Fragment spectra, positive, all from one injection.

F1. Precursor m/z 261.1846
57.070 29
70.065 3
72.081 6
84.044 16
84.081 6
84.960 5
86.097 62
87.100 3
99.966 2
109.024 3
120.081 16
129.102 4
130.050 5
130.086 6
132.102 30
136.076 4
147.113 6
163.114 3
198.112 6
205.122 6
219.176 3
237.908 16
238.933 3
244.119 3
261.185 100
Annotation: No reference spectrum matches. Formula: undetermined. Low-mass fragments fit 86.097 C5H12N+, 84.081 C5H10N+, 57.070 C4H9+. RT 0.9 min.

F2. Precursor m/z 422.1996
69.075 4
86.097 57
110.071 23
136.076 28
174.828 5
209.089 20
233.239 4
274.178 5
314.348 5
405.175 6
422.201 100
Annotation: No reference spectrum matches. Ranked ion formulas (unconfirmed): C16H33NNaO10+ (76% of fragment height). Precursor loses NH3 to 405.175. Low-mass fragments fit 86.097 C5H12N+. RT 1.0 min.

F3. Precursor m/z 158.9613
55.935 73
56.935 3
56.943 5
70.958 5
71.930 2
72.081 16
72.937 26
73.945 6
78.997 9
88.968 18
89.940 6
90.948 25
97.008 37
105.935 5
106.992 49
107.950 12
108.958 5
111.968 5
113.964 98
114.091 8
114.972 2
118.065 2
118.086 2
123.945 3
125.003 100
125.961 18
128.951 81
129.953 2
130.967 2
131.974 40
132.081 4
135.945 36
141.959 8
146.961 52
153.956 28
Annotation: Reads as inorganic or metal-containing ion. Estimated probability 0.80. RT 1.0 min.

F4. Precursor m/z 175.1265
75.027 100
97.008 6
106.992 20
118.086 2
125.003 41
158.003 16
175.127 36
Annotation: Likely formula C8H18N2S ([M+H]+, ion C8H19N2S+). Estimated probability 0.73. RT 1.1 min.
Possible structures for C8H18N2S [M+H]+ (probability): N-(2-methylsulfanylethyl)piperidin-4-amine, CSCCNC1CCNCC1 0.39 | something else 0.61

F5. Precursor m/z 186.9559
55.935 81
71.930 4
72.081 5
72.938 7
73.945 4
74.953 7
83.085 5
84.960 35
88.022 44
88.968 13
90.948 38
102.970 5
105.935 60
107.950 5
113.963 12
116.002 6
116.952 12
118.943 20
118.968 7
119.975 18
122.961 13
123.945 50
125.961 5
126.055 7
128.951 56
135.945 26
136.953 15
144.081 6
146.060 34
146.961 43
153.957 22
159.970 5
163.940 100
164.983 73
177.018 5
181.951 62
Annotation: Reads as inorganic or metal-containing ion. Estimated probability 0.80. RT 1.1 min.

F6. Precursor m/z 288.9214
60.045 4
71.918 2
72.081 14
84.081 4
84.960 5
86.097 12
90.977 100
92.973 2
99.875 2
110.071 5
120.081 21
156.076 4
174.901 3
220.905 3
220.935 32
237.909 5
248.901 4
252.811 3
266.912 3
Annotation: Reads as inorganic or metal-containing ion. Estimated probability 0.80. RT 1.2 min.

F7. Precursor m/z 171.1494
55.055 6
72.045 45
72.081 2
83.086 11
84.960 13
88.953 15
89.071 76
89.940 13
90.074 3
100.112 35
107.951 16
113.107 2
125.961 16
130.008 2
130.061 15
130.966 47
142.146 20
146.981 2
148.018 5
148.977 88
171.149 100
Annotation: Likely formula C9H18N2O ([M+H]+, ion C9H19N2O+). RT 1.2 min.

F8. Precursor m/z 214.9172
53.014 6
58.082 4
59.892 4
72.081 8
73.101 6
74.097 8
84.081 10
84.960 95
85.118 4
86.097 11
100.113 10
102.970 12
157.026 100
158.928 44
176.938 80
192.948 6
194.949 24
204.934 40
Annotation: Reads as inorganic or metal-containing ion. Estimated probability 0.80. RT 1.2 min.

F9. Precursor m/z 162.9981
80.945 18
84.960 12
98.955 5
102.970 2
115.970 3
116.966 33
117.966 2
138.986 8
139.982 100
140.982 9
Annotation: Reads as inorganic or metal-containing ion. Estimated probability 0.80. RT 1.3 min.

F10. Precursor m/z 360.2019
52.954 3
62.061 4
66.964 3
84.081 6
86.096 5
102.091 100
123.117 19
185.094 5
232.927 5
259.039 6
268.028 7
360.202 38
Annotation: Likely formula C17H29NO7 ([M+H]+, ion C17H30NO7+). Estimated probability 0.89. RT 1.3 min.
Possible structures for C17H29NO7 [M+H]+ (probability): CC1(C)CC(OC(=O)CC(CC(=O)O)C(=O)O)CC(C)(C)N1CCO (in silico) 0.13 | something else 0.87

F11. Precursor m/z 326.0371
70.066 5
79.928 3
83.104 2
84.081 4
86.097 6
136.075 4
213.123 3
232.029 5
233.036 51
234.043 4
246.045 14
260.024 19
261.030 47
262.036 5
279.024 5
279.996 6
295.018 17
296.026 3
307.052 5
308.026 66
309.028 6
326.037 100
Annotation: [M+H]+ of C11H11N5O3S2, probably Urothion, CSc1c(C(O)CO)sc2nc3nc(N)[nH]c(=O)c3nc12. Likely class: Pteridines and derivatives. Estimated probability 0.77. RT 1.3 min.
Possible structures for C11H11N5O3S2 [M+H]+ (probability): Urothion, CSc1c(C(O)CO)sc2nc3nc(N)[nH]c(=O)c3nc12 0.77 | something else 0.23

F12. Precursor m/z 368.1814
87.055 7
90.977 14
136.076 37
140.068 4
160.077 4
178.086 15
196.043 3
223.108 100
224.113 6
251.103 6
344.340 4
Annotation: [M+H]+ of C17H25N3O6; probably Ser-Tyr-Val, CC(C)C(NC(=O)C(Cc1ccc(O)cc1)NC(=O)C(N)CO)C(=O)O or a near isomer. Estimated probability 0.73. RT 1.3 min.
Possible structures for C17H25N3O6 [M+H]+ (probability): Ser-Tyr-Val, CC(C)C(NC(=O)C(Cc1ccc(O)cc1)NC(=O)C(N)CO)C(=O)O 0.73 | Tyr-Ser-Val, CC(C)C(NC(=O)C(CO)NC(=O)C(N)Cc1ccc(O)cc1)C(=O)O 0.07 | something else 0.20

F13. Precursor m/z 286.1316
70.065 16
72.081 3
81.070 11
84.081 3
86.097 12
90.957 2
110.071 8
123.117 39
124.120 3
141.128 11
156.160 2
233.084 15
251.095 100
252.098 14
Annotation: Tentative composition C10H24NO6S+. Estimated probability 0.70. RT 1.4 min.

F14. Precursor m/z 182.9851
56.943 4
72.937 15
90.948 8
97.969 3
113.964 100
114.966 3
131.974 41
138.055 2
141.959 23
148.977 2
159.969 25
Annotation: Reads as inorganic or metal-containing ion. Estimated probability 0.80. RT 1.4 min.

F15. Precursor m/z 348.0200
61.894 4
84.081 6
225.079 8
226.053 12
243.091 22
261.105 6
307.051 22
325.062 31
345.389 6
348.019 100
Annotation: The ion is C11H11N5NaO3S2+. Another ion of the same compound would help confirm this. RT 1.4 min.

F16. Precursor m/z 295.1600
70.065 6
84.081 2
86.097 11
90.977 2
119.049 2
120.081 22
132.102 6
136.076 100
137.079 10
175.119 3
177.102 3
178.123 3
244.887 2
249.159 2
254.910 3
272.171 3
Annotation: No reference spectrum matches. Formula: undetermined. Low-mass fragments fit 120.081 C8H10N+, 86.097 C5H12N+, 70.065 C4H8N+. RT 1.4 min.

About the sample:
Organism: Mus musculus
Acquired on: Q Exactive
Preparation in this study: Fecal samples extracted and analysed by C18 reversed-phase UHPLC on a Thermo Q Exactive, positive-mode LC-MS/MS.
Time: before sleep disruption
Material: feces
Method: C18 RP UHPLC, Q Exactive, positive mode
Strain: C57BL/6N
Medium: high-fat diet
Treatment: control (no sleep disruption)
Latitude and longitude as deposited: 42.06 N, 87.67 W
Data set: ONR MouseStudy
Accession: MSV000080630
